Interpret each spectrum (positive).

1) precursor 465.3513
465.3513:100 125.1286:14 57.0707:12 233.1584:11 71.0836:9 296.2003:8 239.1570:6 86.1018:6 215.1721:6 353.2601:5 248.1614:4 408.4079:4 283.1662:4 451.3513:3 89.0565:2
Low-mass fragments fit 71.0836 C5H11+, 57.0707 C4H9+. RT = 3.1 min

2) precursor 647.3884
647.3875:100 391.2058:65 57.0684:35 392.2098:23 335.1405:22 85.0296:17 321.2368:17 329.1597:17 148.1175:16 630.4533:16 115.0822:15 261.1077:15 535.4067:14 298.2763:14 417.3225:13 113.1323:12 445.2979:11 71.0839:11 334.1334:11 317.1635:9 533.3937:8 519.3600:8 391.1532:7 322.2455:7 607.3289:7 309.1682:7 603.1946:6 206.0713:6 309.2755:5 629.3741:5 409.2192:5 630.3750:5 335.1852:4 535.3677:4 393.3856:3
Low-mass fragments fit 113.1323 C8H17+, 85.0296 C4H5O2+, 71.0839 C5H11+, 57.0684 C4H9+. RT = 3.2 min

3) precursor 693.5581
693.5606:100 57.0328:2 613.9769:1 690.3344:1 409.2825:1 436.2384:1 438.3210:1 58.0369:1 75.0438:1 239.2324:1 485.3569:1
Tentative composition C40H78NaO7+. This scan alone may not settle the call. RT = 3.5 min

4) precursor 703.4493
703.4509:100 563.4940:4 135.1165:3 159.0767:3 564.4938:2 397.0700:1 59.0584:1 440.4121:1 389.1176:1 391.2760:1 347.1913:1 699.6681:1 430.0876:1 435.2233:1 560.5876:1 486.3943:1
Tentative composition C42H64NaO7+. This scan alone may not settle the call. RT = 3.3 min

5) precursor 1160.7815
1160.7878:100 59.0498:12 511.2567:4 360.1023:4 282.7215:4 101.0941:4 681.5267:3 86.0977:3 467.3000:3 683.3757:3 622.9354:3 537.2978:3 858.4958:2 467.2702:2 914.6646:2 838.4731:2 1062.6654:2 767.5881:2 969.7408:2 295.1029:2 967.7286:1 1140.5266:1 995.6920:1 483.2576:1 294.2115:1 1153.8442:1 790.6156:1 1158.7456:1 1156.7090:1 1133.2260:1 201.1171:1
Low-mass fragments fit 86.0977 C5H12N+, 59.0498 C3H7O+. Possible markers: 86.0977 (leucine or isoleucine immonium). RT = 3.4 min

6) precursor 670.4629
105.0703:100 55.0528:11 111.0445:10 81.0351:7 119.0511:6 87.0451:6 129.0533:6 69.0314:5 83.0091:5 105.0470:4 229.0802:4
Tentative composition C40H64NO7+. Estimated probability 0.54. RT = 3.3 min.
Structure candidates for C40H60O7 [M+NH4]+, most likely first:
CCCCCCCCCCCCCCCCCC(=O)OCC(O)C1OC(c2ccc(C)cc2)OC2COC(c3ccc(C)cc3)OC21 (38%)
other (62%)
Peak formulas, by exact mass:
129.0533 = C6H9O3+
111.0445 = C6H7O2+
105.0703 = C8H9+
87.0451 = C4H7O2+
55.0528 = C4H7+

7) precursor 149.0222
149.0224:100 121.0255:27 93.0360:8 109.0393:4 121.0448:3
Tentative composition C8H5O3+. RT = 3.1 min

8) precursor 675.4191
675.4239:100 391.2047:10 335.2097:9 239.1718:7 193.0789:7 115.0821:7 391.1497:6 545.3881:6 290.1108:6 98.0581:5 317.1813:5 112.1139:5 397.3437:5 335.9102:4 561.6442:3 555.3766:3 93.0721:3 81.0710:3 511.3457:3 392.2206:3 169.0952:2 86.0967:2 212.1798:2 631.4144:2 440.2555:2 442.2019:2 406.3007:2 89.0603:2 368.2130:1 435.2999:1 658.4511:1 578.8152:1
Low-mass fragments fit 89.0603 C4H9O2+, 86.0967 C5H12N+, 81.0710 C6H9+. Possible markers: 86.0967 (leucine or isoleucine immonium). RT = 3.3 min

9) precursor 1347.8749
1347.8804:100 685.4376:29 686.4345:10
Composition C84H126NaO8P2+; not identified further. Another ion of the same compound would help confirm this. RT = 3.8 min

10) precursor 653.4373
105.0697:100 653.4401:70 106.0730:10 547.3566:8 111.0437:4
Tentative composition C40H61O7+. Another ion of the same compound would help confirm this. Estimated probability 0.75. RT = 3.3 min.
Peak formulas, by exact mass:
653.4401 = C40H61O7+ (precursor)
547.3566 = C32H51O7+
111.0437 = C6H7O2+
105.0697 = C8H9+

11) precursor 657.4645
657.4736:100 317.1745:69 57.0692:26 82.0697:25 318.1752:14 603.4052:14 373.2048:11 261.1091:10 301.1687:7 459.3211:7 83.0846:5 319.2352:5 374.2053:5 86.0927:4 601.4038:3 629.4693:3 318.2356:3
Low-mass fragments fit 83.0846 C6H11+, 57.0692 C4H9+. RT = 3.4 min

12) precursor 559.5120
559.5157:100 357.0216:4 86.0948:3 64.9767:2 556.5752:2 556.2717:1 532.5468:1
Composition C34H68N2NaO2+; not identified further. Another ion of the same compound would help confirm this. RT = 3.9 min

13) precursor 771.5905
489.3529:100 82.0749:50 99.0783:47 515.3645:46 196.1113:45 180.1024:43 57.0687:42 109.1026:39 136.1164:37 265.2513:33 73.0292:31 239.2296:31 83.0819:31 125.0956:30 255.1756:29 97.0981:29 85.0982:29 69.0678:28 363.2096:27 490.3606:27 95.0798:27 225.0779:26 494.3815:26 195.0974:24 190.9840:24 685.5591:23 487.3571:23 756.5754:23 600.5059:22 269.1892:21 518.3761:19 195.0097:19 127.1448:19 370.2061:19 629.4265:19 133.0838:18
Low-mass fragments fit 73.0292 C3H5O2+, 57.0687 C4H9+. RT = 3.5 min

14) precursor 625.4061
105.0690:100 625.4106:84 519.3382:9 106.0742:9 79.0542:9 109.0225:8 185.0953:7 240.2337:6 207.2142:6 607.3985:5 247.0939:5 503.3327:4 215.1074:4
Low-mass fragments fit 79.0542 C6H7+. Ranked ion formulas (unconfirmed): C33H57N2O9+ 0.11. RT = 3.2 min

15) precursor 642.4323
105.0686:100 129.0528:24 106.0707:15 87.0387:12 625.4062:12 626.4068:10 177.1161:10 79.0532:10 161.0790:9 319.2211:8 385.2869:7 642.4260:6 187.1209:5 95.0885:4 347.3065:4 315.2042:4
Tentative composition C38H60NO7+. Estimated probability 0.63. RT = 3.2 min.
Structure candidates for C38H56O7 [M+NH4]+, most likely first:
CCCCCCCCCCCCCCCC(=O)OCC(O)C1OC(c2ccc(C)cc2)OC2COC(c3ccc(C)cc3)OC21 (in silico) (16%)
other (84%)
Peak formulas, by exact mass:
626.4068 = C37H56NO7+ (CH4 lost)
625.4062 = C38H57O7+ (NH3 lost)
161.0790 = C7H13O4+
129.0528 = C6H9O3+
105.0686 = C8H9+
79.0532 = C6H7+

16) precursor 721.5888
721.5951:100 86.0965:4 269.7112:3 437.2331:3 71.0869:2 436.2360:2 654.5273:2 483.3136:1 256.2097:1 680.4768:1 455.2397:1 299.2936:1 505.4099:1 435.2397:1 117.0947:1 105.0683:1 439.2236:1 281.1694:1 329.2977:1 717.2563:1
Low-mass fragments fit 86.0965 C5H12N+, 71.0869 C5H11+. Possible markers: 86.0965 (leucine or isoleucine immonium). RT = 3.4 min

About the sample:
Organism or sample type: Antarctic bacteria
Instrument: Agilent QTOF
Medium: ISP4
Treatment: sodium nitroprusside (SNP)
Dataset: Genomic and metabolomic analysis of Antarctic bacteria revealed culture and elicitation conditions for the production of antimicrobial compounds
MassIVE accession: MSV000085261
